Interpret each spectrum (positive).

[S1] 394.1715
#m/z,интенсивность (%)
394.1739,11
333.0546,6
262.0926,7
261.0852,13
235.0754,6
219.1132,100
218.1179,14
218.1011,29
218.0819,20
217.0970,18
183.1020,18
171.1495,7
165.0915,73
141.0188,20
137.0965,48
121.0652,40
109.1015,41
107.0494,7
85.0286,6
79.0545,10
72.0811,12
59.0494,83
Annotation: Peaks explained: 165.0915 C10H13O2+, 137.0965 C9H13O+, 109.1015 C8H13+, 59.0494 C3H7O+. C16H28NO10+; most likely C16H24O10 as [M+NH4]+. No structure assigned. (p = 0.90). Collision energy 25.

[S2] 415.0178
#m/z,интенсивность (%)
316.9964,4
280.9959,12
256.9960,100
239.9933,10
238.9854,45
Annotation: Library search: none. Ranked ion formulas (unconfirmed): C11H14N4NaO8P2+ 0.35. Neutral losses: C6H8O6 to 238.9854. Collision energy 25.

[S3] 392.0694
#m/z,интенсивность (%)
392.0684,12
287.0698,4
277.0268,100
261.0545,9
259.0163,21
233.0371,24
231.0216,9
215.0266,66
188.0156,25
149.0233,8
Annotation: Best ion formula, uncertain: C14H15N7O3PS+. (p = 0.57). Collision energy 25.

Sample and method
Organism listed for the study: Homo sapiens
Dataset: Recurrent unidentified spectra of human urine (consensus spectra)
